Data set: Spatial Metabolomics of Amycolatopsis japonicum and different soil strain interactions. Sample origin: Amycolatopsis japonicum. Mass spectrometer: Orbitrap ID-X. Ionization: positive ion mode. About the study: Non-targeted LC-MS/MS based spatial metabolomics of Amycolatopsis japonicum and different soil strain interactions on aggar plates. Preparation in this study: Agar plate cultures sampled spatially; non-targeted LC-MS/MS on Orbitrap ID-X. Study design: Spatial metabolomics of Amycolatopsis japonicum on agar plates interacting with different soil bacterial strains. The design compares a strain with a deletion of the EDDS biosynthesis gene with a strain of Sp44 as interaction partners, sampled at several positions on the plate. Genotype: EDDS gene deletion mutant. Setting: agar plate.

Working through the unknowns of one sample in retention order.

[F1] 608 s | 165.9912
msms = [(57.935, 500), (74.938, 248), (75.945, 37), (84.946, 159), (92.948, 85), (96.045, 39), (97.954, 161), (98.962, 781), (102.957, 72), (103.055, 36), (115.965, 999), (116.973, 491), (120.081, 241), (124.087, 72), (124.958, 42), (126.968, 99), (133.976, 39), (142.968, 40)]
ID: Likely inorganic or metal-containing ion.

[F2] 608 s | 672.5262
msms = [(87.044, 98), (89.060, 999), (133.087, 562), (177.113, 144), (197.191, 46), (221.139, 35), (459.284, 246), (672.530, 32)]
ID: Low-mass fragments fit 89.060 C4H9O2+, 87.044 C4H7O2+. No confident formula. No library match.

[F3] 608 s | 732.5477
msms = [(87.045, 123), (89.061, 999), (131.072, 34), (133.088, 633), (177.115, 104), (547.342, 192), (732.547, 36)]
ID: Tentative composition C36H78NO13+. A better scan would help confirm this.

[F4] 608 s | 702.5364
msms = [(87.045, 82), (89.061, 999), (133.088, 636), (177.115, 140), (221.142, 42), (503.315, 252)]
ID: Tentative composition C35H76NO12+.

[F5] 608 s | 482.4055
msms = [(87.044, 31), (89.059, 999), (133.085, 592), (177.112, 121), (195.122, 51, "C8H19O5+"), (239.149, 74, "C10H23O6+"), (283.175, 628, "C12H27O7+")]
ID: Likely formula C25H52O7 ([M+NH4]+, ion C25H56NO7+). Likely class: Organooxygen compounds.
Possible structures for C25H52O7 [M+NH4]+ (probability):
  CCCCCCCCCCCCCOCCOCCOCCOCCOCCOCCO 0.27
  CCCCCCCCCCCC(C)OCCOCCOCCOCCOCCOCCO (in silico) 0.08
  something else 0.65

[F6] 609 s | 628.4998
msms = [(87.044, 56, "C4H7O2+"), (89.059, 999, "C4H9O2+"), (133.086, 590, "C6H13O3+"), (177.112, 132, "C8H17O4+"), (197.190, 71, "C13H25O+"), (221.139, 34), (415.255, 320)]
ID: [M+NH4]+ of C32H66O10; a weak lead is CCCCCCCCCCCCCCOCCOCCOCCOCCOCCOCCOCCOCCOCCO or something close to it. Likely class: Organooxygen compounds.
Possible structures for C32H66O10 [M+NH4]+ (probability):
  CCCCCCCCCCCCCCOCCOCCOCCOCCOCCOCCOCCOCCOCCO 0.65
  something else 0.35

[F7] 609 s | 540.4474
msms = [(89.059, 999), (133.085, 660), (177.112, 130), (197.189, 85, "C13H25O+"), (221.138, 34), (239.149, 35), (283.176, 48, "C12H27O7+"), (327.201, 540, "C14H31O8+")]
ID: [M+NH4]+ of C28H58O8; a weak lead is CCCCCCCCCCCCCCOCCOCCOCCOCCOCCOCCOCCO or something close to it. Likely class: Organooxygen compounds.
Possible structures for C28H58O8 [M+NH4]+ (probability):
  CCCCCCCCCCCCCCOCCOCCOCCOCCOCCOCCOCCO 0.60
  something else 0.40

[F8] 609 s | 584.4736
msms = [(87.044, 58, "C4H7O2+"), (89.059, 999, "C4H9O2+"), (133.085, 590, "C6H13O3+"), (177.112, 124, "C8H17O4+"), (197.189, 74, "C13H25O+"), (327.201, 45, "C14H31O8+"), (371.227, 410, "C16H35O9+")]
ID: [M+NH4]+ of C30H62O9; a weak lead is CCCCCCCCCCCCCCOCCOCCOCCOCCOCCOCCOCCOCCO or something close to it. Likely class: Organooxygen compounds.
Possible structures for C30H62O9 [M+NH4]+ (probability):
  CCCCCCCCCCCCCCOCCOCCOCCOCCOCCOCCOCCOCCO 0.59
  something else 0.41

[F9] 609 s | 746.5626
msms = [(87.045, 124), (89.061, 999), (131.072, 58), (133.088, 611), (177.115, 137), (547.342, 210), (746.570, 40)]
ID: Tentative composition C37H80NO13+. The call may need more than this one scan.

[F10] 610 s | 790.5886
msms = [(87.044, 158, "C4H7O2+"), (89.059, 999, "C4H9O2+"), (117.091, 32), (131.070, 56, "C6H11O3+"), (133.086, 870, "C6H13O3+"), (175.097, 48, "C8H15O4+"), (177.112, 244, "C8H17O4+"), (185.866, 35), (189.072, 44), (221.139, 47), (283.175, 62, "C12H27O7+"), (332.256, 40), (338.245, 47), (346.025, 39), (437.205, 46), (498.264, 66), (591.360, 335, "C26H55O14+"), (790.584, 104, "C39H84NO14+ precursor")]
ID: Likely formula C39H80O14 ([M+NH4]+, ion C39H84NO14+). Likely class: Organooxygen compounds.
Possible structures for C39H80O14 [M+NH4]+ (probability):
  CCCCCCCCCCCCCOCCOCCOCCOCCOCCOCCOCCOCCOCCOCCOCCOCCOCCO 0.30
  CCCCCCCCCCCC(C)OCCOCCOCCOCCOCCOCCOCCOCCOCCOCCOCCOCCOCCO (in silico) 0.04
  CC(C)CCCCCCCCCCOCCOCCOCCOCCOCCOCCOCCOCCOCCOCCOCCOCCOCCO 0.04
  something else 0.62

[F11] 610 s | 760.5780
msms = [(87.044, 150, "C4H7O2+"), (89.059, 999, "C4H9O2+"), (105.070, 302, "C8H9+"), (121.065, 67, "C8H9O+"), (131.070, 51, "C6H11O3+"), (133.086, 959, "C6H13O3+"), (147.081, 213, "C10H11O+"), (149.097, 39), (175.096, 43, "C8H15O4+"), (177.113, 247, "C8H17O4+"), (197.189, 100, "C13H25O+"), (221.139, 66, "C10H21O5+"), (225.127, 140, "C16H17O+"), (283.175, 41, "C12H27O7+"), (547.333, 335, "C24H51O13+"), (760.576, 62, "C38H82NO13+ precursor")]
ID: Likely formula C38H78O13 ([M+NH4]+, ion C38H82NO13+). Likely class: Organooxygen compounds. A better scan would help confirm this.
Possible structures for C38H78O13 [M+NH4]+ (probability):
  CCCCCCCCCCCCCCOCCOCCOCCOCCOCCOCCOCCOCCOCCOCCOCCOCCO 0.26
  something else 0.74

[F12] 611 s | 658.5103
msms = [(87.044, 71, "C4H7O2+"), (89.059, 999, "C4H9O2+"), (133.085, 625, "C6H13O3+"), (177.112, 136, "C8H17O4+"), (221.138, 36), (459.280, 314, "C20H43O11+")]
ID: Likely formula C33H68O11 ([M+NH4]+, ion C33H72NO11+). Likely class: Organooxygen compounds.
Possible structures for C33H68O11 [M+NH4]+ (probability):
  C13-Alcohol-10-ethoxylate, CCCCCCCCCCCCCOCCOCCOCCOCCOCCOCCOCCOCCOCCOCCO 0.23
  CCCCCCCCCCCC(C)OCCOCCOCCOCCOCCOCCOCCOCCOCCOCCO 0.20
  CC(C)CCCCCCCCCCOCCOCCOCCOCCOCCOCCOCCOCCOCCOCCO 0.05
  something else 0.52

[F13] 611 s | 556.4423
msms = [(87.043, 45, "C4H7O2+"), (89.059, 999, "C4H9O2+"), (133.085, 623, "C6H13O3+"), (177.112, 144, "C8H17O4+"), (283.175, 48, "C12H27O7+"), (327.201, 69, "C14H31O8+"), (371.227, 410, "C16H35O9+")]
ID: Likely Octaethylene glycol monododecyl ether, CCCCCCCCCCCCOCCOCCOCCOCCOCCOCCOCCOCCO or a close isomer (C28H58O9, [M+NH4]+). Likely class: Organooxygen compounds.
Possible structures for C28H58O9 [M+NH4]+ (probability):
  Octaethylene glycol monododecyl ether, CCCCCCCCCCCCOCCOCCOCCOCCOCCOCCOCCOCCO 0.74
  something else 0.26

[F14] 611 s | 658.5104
msms = [(85.101, 135, "C6H13+"), (87.044, 102, "C4H7O2+"), (89.059, 999, "C4H9O2+"), (90.063, 38), (117.091, 64, "C6H13O2+"), (133.086, 536, "C6H13O3+"), (134.089, 30), (177.112, 127, "C8H17O4+"), (229.217, 38), (273.244, 40), (461.284, 33)]
ID: [M+NH4]+ of C33H68O11; a weak lead is C13-Alcohol-10-ethoxylate, CCCCCCCCCCCCCOCCOCCOCCOCCOCCOCCOCCOCCOCCOCCO or something close to it.
Possible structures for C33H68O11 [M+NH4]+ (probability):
  C13-Alcohol-10-ethoxylate, CCCCCCCCCCCCCOCCOCCOCCOCCOCCOCCOCCOCCOCCOCCO 0.23
  CC(C)CCCCCCCCCCOCCOCCOCCOCCOCCOCCOCCOCCOCCOCCO 0.05
  something else 0.72

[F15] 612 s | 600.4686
msms = [(87.044, 54, "C4H7O2+"), (89.059, 999, "C4H9O2+"), (133.086, 614, "C6H13O3+"), (177.112, 140, "C8H17O4+"), (221.138, 36), (283.175, 34), (371.228, 48, "C16H35O9+"), (415.254, 301, "C18H39O10+")]
ID: Likely Polidocanol, CCCCCCCCCCCCOCCOCCOCCOCCOCCOCCOCCOCCOCCO or a close isomer (C30H62O10, [M+NH4]+).
Possible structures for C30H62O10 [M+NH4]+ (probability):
  Polidocanol, CCCCCCCCCCCCOCCOCCOCCOCCOCCOCCOCCOCCOCCO 0.86
  something else 0.14

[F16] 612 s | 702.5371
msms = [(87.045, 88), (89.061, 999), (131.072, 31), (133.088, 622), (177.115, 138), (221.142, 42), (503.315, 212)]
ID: Tentative composition C35H76NO12+.

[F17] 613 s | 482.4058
msms = [(89.059, 999), (133.086, 565), (177.112, 135), (195.122, 53, "C8H19O5+"), (239.149, 53, "C10H23O6+"), (283.175, 597, "C12H27O7+")]
ID: Likely formula C25H52O7 ([M+NH4]+, ion C25H56NO7+). Likely class: Organooxygen compounds.
Possible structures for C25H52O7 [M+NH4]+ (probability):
  CCCCCCCCCCCCCOCCOCCOCCOCCOCCOCCO 0.27
  CCCCCCCCCCCC(C)OCCOCCOCCOCCOCCOCCO (in silico) 0.08
  something else 0.65

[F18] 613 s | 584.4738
msms = [(87.044, 41, "C4H7O2+"), (89.059, 999, "C4H9O2+"), (133.085, 594, "C6H13O3+"), (177.112, 127, "C8H17O4+"), (197.189, 73, "C13H25O+"), (283.175, 44, "C12H27O7+"), (327.203, 41), (371.227, 395, "C16H35O9+")]
ID: [M+NH4]+ of C30H62O9; a weak lead is CCCCCCCCCCCCCCOCCOCCOCCOCCOCCOCCOCCOCCO or something close to it. Likely class: Organooxygen compounds.
Possible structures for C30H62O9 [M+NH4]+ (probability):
  CCCCCCCCCCCCCCOCCOCCOCCOCCOCCOCCOCCOCCO 0.59
  something else 0.41

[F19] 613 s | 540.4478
msms = [(89.059, 999), (133.086, 657), (177.112, 129), (197.189, 80, "C13H25O+"), (239.149, 42, "C10H23O6+"), (283.176, 38), (327.201, 529, "C14H31O8+")]
ID: [M+NH4]+ of C28H58O8; a weak lead is CCCCCCCCCCCCCCOCCOCCOCCOCCOCCOCCOCCO or something close to it.
Possible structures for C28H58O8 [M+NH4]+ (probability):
  CCCCCCCCCCCCCCOCCOCCOCCOCCOCCOCCOCCO 0.60
  something else 0.40
